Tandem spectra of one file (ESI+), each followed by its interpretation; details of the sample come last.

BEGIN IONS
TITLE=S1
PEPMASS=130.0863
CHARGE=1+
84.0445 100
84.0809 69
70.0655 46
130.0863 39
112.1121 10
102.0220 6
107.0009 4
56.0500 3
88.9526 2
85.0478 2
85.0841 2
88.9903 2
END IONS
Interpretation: [M+H]+ of C6H11NO2; best candidate, uncertain: Pipecolic acid, O=C(O)C1CCCCN1. Confidence 0.67. It comes off at 0.2 min.
Candidates for C6H11NO2 [M+H]+, with the chance of each: Pipecolic acid, O=C(O)C1CCCCN1 67%; something else 33%
Assigned peaks: m/z 130.0863 precursor; m/z 84.0809 C5H10N+ (loss of CH2O2); m/z 84.0445 C4H6NO+ (loss of C2H6O); m/z 70.0655 C4H8N+ (loss of C2H4O2)

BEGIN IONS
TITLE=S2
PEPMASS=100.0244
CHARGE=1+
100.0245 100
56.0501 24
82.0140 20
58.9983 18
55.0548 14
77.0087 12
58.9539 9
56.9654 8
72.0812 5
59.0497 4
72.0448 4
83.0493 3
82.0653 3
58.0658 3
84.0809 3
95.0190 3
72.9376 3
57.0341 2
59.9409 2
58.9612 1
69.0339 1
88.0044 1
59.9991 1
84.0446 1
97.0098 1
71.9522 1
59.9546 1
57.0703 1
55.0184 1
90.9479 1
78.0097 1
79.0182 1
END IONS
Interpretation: Likely magnesium adduct ion: MgC2H6NO2+. Confidence 0.58. It comes off at 0.3 min.

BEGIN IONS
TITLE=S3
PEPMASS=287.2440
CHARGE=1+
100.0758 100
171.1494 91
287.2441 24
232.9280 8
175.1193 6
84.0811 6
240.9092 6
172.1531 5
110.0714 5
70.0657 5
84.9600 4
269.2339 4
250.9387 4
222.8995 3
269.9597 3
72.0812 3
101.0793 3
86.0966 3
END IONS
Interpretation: Likely N1,N12-Diacetylspermine, CC(=O)NCCCNCCCCNCCCNC(C)=O (C14H30N4O2, [M+H]+). Confidence 0.72. It comes off at 0.3 min.
Candidates for C14H30N4O2 [M+H]+, with the chance of each: N1,N12-Diacetylspermine, CC(=O)NCCCNCCCCNCCCNC(C)=O 72%; something else 28%
Assigned peaks: m/z 287.2441 precursor; m/z 175.1193 C6H15N4O2+ (loss of C8H16); m/z 171.1494 C9H19N2O+ (piece *CCCCNCCCNC(C)=O); m/z 110.0714 C5H8N3+ (loss of C9H23NO2); m/z 100.0758 C5H10NO+ (piece *CCCNC(C)=O); m/z 84.0811 C5H10N+; m/z 70.0657 C4H8N+

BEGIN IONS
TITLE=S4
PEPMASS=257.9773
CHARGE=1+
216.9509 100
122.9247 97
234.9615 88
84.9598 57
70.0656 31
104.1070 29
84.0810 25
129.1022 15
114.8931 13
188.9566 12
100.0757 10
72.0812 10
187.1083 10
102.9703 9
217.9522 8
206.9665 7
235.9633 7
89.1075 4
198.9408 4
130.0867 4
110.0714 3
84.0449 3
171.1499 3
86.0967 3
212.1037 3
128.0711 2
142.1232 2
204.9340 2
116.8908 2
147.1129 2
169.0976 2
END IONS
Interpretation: Reads as inorganic or metal-containing ion. Confidence 0.80. It comes off at 0.2 min.

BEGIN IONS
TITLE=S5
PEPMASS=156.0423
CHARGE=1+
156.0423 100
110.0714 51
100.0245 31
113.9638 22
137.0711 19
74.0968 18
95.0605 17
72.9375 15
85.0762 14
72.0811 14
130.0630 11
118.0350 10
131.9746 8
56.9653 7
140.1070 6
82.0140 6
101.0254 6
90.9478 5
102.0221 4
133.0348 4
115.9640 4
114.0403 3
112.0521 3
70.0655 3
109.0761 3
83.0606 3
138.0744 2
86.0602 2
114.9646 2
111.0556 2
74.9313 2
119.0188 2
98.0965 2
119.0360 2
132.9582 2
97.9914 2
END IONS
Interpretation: Reads as inorganic or metal-containing ion. A better scan would help confirm this. Confidence 0.78. It comes off at 0.3 min.

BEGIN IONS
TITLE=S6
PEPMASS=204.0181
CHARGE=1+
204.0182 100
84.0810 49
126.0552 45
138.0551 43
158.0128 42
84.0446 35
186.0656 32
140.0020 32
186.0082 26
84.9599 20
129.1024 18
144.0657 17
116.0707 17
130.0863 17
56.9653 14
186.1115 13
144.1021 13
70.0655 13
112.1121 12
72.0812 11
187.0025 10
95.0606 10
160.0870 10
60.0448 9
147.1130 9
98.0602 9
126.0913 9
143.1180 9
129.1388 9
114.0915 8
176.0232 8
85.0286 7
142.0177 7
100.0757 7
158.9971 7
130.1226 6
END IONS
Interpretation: Losses from the precursor: H2O to 186.0082, CO to 176.0232, CH2O2 to 158.0128, CH2O2 + H2O to 140.0020. By mass alone: 126.0552 C6H8NO2+, 95.0606 C5H7N2+, 85.0286 C4H5O2+, 84.0446 C4H6NO+, 60.0448 C2H6NO+. Often a marker: 84.0446 (glutamate or glutamine fragment); isomers are possible. It comes off at 0.3 min.

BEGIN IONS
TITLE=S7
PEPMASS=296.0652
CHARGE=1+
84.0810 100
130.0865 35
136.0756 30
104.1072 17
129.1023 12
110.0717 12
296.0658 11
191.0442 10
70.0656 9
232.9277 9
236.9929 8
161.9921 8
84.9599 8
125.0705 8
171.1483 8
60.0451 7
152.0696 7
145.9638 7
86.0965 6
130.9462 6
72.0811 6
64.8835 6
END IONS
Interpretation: Likely Glycero-3-phosphocholine, C[N+](C)(C)CCOP(=O)([O-])OCC(O)CO (C8H20NO6P, [M+K]+). Confidence 0.71. It comes off at 0.3 min.
Candidates for C8H20NO6P [M+K]+, with the chance of each: Glycero-3-phosphocholine, C[N+](C)(C)CCOP(=O)([O-])OCC(O)CO 71%; something else 29%
Assigned peaks: m/z 296.0658 precursor; m/z 236.9929 C5H11KO6P+ (piece *CCOP(=O)([O-])OCC(O)CO); m/z 136.0756 C8H10NO+ (loss of H10KO5P); m/z 130.0865 C6H12NO2+ (loss of C2H8KO4P); m/z 104.1072 C5H14NO+ choline; m/z 86.0965 C5H12N+; m/z 84.0810 C5H10N+; m/z 72.0811 C4H10N+; m/z 70.0656 C4H8N+; m/z 60.0451 C2H6NO+

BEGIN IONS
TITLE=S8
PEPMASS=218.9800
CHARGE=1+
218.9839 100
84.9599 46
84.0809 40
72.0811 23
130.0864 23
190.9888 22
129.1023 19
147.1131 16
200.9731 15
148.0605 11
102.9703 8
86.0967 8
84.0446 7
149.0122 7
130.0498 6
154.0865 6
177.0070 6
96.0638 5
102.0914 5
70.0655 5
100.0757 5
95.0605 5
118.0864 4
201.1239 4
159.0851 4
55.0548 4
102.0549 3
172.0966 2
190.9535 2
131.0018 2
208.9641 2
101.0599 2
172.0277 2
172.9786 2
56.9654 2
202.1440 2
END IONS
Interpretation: Reads as inorganic or metal-containing ion. A better scan would help confirm this. Confidence 0.78. It comes off at 0.2 min.

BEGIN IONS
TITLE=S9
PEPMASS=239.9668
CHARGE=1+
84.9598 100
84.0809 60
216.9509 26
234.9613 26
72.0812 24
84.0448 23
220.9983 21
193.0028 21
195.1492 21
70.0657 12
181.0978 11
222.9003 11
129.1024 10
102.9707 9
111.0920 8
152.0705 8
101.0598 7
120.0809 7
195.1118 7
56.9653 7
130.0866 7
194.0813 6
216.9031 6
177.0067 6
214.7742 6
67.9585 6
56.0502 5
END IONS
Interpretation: Likely calcium adduct ion: CaC10H4N2OS+. Confidence 0.52. It comes off at 0.3 min.

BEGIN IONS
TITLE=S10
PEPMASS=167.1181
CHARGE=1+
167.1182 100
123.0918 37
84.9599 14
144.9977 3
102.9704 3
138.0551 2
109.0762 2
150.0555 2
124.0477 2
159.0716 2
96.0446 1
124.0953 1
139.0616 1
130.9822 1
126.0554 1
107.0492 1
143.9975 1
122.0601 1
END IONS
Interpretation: Composition C9H15N2O+; not identified further. A better scan would help confirm this. Confidence 0.97. It comes off at 0.3 min.
Assigned peaks: m/z 167.1182 precursor; m/z 123.0918 C7H11N2+ (loss of C2H4O); m/z 109.0762 C6H9N2+ (loss of C3H6O)

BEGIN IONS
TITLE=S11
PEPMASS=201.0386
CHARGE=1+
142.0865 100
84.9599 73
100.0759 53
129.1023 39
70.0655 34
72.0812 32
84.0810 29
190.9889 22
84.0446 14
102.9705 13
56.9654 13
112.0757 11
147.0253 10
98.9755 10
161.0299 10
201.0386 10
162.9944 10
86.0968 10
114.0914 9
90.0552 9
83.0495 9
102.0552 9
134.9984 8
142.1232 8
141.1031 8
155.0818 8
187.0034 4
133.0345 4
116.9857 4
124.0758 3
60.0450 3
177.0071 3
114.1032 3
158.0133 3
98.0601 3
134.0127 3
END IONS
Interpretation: By mass alone: 83.0495 C5H7O+. It comes off at 0.3 min.

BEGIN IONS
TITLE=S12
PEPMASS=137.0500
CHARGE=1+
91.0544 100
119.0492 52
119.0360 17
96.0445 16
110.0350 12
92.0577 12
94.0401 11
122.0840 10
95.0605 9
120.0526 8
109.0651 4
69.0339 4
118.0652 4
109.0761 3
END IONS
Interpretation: Unknown. It comes off at 0.3 min.

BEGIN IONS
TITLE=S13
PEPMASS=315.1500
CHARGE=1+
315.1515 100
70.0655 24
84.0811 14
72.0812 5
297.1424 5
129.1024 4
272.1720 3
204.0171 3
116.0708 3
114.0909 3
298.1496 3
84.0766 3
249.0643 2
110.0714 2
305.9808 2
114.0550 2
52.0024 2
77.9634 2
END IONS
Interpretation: By mass alone: 129.1024 C6H13N2O+, 116.0708 C5H10NO2+, 114.0550 C5H8NO2+, 110.0714 C5H8N3+, 84.0811 C5H10N+, 72.0812 C4H10N+, 70.0655 C4H8N+. Often a marker: 84.0811 (lysine or pipecolate immonium), 70.0655 (proline immonium); isomers are possible. It comes off at 0.3 min.

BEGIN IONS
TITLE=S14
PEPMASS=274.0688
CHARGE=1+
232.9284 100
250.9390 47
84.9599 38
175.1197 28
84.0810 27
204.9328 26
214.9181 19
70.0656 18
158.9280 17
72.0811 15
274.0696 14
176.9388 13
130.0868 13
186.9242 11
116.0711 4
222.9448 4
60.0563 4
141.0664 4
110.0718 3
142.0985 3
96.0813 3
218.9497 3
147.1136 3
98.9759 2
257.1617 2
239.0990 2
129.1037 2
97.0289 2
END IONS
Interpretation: By mass alone: 130.0868 C6H12NO2+, 84.0810 C5H10N+, 72.0811 C4H10N+, 70.0656 C4H8N+. Often a marker: 84.0810 (lysine or pipecolate immonium), 70.0656 (proline immonium); isomers are possible. It comes off at 0.3 min.

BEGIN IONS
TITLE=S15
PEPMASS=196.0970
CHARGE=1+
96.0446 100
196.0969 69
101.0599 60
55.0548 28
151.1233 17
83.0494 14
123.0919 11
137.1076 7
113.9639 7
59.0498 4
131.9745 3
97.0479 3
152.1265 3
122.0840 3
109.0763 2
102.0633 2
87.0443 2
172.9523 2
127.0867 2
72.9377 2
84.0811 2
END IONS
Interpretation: C10H14NO3+; most likely C10H13NO3 as [M+H]+. No structure assigned. Confidence 0.75. It comes off at 0.4 min.
Candidates for C10H13NO3 [M+H]+, with the chance of each: 5-(4-oxo-1-pyridinyl)pentanoic acid, O=C(O)CCCCn1ccc(=O)cc1 10%; something else 90%
Assigned peaks: m/z 196.0969 precursor; m/z 101.0599 C5H9O2+ (loss of C5H5NO); m/z 96.0446 C5H6NO+ (loss of C5H8O2); m/z 83.0494 C5H7O+ (loss of C5H7NO2); m/z 55.0548 C4H7+ (loss of C6H7NO3)

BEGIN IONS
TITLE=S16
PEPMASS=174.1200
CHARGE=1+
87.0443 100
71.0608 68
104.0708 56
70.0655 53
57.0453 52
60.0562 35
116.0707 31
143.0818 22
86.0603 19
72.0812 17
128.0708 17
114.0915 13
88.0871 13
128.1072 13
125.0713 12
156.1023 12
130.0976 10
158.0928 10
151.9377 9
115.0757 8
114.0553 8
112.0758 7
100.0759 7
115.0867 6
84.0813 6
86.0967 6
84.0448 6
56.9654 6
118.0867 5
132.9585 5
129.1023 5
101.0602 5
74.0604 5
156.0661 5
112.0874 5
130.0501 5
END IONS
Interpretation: No confident match or formula. It comes off at 0.4 min.

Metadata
Species: Rattus norvegicus
MS platform: Q Exactive
Preparation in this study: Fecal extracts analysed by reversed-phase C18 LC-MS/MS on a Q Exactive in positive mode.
Treatment: control diet
Material: feces
Setting: chronic disruption of rhythms
Title: ONR Primary - Rat - fecal
Tags: ONR, Stool, metabolomics, sleep, GNPS
